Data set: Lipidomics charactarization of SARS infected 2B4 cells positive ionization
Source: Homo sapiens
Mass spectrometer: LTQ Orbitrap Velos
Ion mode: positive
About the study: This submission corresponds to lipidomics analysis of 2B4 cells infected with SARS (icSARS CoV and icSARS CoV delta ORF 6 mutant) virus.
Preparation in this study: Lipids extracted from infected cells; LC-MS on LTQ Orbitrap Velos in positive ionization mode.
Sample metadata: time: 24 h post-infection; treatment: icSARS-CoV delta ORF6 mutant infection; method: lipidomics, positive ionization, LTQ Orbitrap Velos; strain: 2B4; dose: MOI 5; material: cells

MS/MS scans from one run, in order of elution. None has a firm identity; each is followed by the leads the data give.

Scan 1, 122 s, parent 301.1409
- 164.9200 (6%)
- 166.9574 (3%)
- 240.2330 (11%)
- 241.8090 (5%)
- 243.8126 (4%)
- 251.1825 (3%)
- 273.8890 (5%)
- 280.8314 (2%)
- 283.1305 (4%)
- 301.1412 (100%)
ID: Tentative composition C16H22NaO4+.

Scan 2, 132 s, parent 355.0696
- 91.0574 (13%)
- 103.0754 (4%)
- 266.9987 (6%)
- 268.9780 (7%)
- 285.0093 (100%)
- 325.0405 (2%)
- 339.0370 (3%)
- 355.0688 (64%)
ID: Reads as siloxane background ion.

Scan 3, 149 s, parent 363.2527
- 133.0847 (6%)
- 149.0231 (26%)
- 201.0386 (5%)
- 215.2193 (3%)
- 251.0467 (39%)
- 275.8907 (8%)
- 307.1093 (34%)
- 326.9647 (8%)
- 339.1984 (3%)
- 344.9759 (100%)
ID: Tentative composition C22H35O4+. Much of the strong signal is not assigned to this ion.

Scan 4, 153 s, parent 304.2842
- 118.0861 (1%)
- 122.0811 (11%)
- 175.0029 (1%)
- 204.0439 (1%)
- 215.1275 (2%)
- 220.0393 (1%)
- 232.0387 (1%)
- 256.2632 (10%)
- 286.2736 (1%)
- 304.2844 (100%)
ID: [M+H]+ of C17H37NO3; a weak lead is N,N-bis(2-hydroxyethyl)tridecan-1-amine oxide, CCCCCCCCCCCCC[N+]([O-])(CCO)CCO or something close to it.
Candidates for C17H37NO3 [M+H]+, with the chance of each: N,N-bis(2-hydroxyethyl)tridecan-1-amine oxide, CCCCCCCCCCCCC[N+]([O-])(CCO)CCO: 66% | CC(C)CCCCCCCCCC[N+]([O-])(CCO)CCO (in silico): 3% | something else: 31%
Peak assignments: 118.0861: C5H12NO2+ | 122.0811: C4H12NO3+ | 256.2632: C16H34NO+ (loss of CH4O2) | 286.2736: C17H36NO2+ (loss of H2O) | 304.2844: precursor

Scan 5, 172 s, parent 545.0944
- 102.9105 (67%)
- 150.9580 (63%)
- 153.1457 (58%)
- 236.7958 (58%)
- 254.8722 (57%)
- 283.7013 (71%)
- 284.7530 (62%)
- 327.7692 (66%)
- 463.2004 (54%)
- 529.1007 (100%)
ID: Reads as inorganic or metal-containing ion.

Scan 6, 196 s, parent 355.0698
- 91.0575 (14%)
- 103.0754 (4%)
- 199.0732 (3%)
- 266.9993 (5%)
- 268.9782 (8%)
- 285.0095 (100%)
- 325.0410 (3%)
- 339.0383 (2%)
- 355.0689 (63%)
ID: Reads as siloxane background ion.

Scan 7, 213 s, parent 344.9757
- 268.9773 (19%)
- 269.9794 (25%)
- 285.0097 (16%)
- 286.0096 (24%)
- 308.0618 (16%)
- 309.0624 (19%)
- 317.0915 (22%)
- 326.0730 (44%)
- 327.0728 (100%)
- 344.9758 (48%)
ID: No confident match or formula.

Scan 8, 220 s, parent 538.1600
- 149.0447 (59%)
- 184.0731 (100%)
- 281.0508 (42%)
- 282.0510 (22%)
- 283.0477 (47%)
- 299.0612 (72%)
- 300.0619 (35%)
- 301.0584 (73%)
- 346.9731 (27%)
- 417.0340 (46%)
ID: Small ions: 149.0447 C5H9O5+.

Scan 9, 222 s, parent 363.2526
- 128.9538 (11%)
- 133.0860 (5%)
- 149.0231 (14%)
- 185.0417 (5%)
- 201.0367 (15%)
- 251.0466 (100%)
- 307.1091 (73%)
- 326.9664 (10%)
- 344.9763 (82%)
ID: Tentative composition C22H35O4+. Much of the strong signal is not assigned to this ion.

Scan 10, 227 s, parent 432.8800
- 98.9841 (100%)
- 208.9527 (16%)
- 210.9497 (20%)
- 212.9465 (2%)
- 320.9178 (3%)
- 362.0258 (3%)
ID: Reads as inorganic or metal-containing ion.

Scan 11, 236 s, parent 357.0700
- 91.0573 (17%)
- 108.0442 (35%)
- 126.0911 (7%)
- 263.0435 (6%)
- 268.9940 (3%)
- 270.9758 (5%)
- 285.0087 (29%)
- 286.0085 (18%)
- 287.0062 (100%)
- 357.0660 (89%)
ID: Tentative formulas, best first: C18H14FN2O3S+, score 0.40. Small ions: 126.0911 C7H12NO+, 108.0442 C6H6NO+.

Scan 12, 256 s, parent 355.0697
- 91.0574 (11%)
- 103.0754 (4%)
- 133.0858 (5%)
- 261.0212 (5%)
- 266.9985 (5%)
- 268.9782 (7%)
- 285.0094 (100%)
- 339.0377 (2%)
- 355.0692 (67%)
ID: Reads as siloxane background ion.

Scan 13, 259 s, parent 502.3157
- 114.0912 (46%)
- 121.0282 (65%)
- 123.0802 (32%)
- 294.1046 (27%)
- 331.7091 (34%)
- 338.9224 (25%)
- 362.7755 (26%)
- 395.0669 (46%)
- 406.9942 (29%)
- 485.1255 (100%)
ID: Small ions: 123.0802 C8H11O+, 114.0912 C6H12NO+.

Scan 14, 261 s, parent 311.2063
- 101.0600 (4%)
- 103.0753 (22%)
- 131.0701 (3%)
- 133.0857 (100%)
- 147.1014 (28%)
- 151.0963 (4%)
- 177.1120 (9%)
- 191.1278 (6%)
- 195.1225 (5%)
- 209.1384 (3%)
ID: C14H31O7+; most likely C14H30O7 as [M+H]+. No structure assigned.
Candidates for C14H30O7 [M+H]+, with the chance of each: COCCOCCOCCOCCOCCOCCOC: 24% | OCCCOCCOCCOCCOCCOCCCO: 6% | CC(O)COC(C)COCCOCCOCCOCCO (in silico): 3% | CC(O)COCCOCCOCCOCCOCC(C)O (in silico): 3% | something else: 64%
Peak assignments: 103.0753: C5H11O2+ | 133.0857: C6H13O3+ | 147.1014: C7H15O3+ | 151.0963: C6H15O4+ | 177.1120: C8H17O4+ | 191.1278: C9H19O4+ | 195.1225: C8H19O5+

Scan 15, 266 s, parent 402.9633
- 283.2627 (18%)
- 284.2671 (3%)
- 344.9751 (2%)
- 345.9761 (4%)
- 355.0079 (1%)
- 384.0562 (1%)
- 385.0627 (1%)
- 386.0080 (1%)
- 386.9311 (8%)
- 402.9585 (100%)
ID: Reads as inorganic or metal-containing ion. A better scan would help confirm this.

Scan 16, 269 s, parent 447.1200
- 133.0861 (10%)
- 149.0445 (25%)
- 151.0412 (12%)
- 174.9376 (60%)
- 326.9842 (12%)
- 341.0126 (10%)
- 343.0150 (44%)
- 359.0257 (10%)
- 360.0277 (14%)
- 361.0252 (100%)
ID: Small ions: 149.0445 C5H9O5+, 133.0861 C6H13O3+.

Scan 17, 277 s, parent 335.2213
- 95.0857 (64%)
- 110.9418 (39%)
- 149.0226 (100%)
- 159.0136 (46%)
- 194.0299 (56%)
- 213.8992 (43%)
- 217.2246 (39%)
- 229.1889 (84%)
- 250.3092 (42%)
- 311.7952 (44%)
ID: Ion formula C20H31O4+; adduct and structure open.

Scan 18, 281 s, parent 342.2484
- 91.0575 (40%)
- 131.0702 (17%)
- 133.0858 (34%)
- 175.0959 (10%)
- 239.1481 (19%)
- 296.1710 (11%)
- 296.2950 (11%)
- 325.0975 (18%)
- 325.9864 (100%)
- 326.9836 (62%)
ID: Tentative composition C15H36NO7+. This ion alone may not settle the call.

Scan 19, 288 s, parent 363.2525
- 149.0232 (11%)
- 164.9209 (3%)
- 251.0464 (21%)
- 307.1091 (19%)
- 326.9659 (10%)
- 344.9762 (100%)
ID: Tentative composition C22H35O4+. Much of the strong signal is not assigned to this ion.

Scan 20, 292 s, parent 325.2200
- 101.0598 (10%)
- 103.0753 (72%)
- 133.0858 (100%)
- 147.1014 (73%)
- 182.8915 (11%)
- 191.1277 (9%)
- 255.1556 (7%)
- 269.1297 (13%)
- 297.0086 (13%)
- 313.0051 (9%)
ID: C15H33O7+; most likely C15H32O7 as [M+H]+. No structure assigned.
Candidates for C15H32O7 [M+H]+, with the chance of each: CCOCCOCCOCCOCCOCCOCCOC: 27% | COCCOCCOCCCOCCOCCOCCOC (in silico): 5% | something else: 68%
Peak assignments: 101.0598: C5H9O2+ | 103.0753: C5H11O2+ | 133.0858: C6H13O3+ | 147.1014: C7H15O3+ | 191.1277: C9H19O4+

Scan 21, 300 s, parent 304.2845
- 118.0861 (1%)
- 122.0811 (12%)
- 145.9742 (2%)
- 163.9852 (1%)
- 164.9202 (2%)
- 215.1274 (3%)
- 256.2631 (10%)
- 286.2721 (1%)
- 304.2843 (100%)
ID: [M+H]+ of C17H37NO3; a weak lead is N,N-bis(2-hydroxyethyl)tridecan-1-amine oxide, CCCCCCCCCCCCC[N+]([O-])(CCO)CCO or something close to it. Class: Organonitrogen compounds.
Candidates for C17H37NO3 [M+H]+, with the chance of each: N,N-bis(2-hydroxyethyl)tridecan-1-amine oxide, CCCCCCCCCCCCC[N+]([O-])(CCO)CCO: 37% | something else: 63%
Peak assignments: 118.0861: C5H12NO2+ | 122.0811: C4H12NO3+ | 256.2631: C16H34NO+ (loss of CH4O2) | 304.2843: precursor

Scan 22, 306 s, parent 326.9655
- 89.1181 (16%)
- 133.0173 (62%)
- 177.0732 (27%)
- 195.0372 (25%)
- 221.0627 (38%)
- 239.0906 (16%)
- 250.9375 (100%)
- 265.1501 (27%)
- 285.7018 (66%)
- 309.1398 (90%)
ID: Reads as inorganic or metal-containing ion. A better scan would help confirm this.

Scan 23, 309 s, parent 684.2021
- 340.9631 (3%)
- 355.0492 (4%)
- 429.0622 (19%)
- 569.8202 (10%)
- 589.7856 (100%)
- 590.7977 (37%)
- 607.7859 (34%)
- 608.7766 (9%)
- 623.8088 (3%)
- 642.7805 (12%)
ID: Reads as siloxane background ion. A better scan would help confirm this.

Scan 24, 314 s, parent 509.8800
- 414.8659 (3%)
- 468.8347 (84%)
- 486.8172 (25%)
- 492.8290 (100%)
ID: Reads as inorganic or metal-containing ion.

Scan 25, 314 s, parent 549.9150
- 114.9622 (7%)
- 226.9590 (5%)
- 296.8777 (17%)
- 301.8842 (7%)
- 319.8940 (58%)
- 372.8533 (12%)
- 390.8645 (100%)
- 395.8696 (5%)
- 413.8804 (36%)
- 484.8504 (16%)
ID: Reads as inorganic or metal-containing ion.

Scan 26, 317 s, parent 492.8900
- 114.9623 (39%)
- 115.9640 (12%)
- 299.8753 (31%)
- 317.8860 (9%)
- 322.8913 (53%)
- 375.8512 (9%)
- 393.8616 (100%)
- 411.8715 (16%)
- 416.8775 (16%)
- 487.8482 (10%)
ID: Reads as inorganic or metal-containing ion.

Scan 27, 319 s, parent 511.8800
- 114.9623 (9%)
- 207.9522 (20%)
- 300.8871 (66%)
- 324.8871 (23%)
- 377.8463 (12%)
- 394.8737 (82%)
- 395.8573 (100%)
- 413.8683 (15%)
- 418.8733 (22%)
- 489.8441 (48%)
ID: Reads as inorganic or metal-containing ion.

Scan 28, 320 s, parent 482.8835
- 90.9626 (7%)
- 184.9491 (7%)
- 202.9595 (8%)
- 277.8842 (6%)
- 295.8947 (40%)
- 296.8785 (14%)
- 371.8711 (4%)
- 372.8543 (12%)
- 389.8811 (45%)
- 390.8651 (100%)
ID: Reads as inorganic or metal-containing ion.

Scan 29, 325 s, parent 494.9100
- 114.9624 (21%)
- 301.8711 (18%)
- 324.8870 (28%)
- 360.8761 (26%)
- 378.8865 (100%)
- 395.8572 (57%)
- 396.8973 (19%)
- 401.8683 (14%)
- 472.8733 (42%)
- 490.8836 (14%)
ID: Reads as inorganic or metal-containing ion.

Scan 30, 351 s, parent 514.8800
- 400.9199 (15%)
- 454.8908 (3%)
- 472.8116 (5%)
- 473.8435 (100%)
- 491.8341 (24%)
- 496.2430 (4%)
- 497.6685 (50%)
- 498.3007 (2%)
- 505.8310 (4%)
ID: Reads as inorganic or metal-containing ion.

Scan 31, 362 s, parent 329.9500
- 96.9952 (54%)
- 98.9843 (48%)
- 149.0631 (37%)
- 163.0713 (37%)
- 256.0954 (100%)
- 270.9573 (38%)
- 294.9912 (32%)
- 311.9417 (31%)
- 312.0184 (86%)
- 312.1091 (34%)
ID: Unassigned.

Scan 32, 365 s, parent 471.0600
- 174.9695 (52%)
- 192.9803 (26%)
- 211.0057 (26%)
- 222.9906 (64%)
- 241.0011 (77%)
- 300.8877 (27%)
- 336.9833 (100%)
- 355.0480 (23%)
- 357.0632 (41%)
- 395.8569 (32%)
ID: Tentative formulas, best first: C19H19O12S+, score 0.19.

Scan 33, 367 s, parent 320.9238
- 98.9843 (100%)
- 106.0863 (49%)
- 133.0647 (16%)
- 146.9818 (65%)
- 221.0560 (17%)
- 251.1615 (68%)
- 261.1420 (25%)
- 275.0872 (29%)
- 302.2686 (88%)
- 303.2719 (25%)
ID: Small ions: 106.0863 C4H12NO2+.

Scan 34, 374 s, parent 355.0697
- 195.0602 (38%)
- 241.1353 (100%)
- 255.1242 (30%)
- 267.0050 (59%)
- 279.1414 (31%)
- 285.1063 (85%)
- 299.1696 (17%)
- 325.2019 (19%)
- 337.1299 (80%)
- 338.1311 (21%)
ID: Reads as siloxane background ion. A better scan would help confirm this.
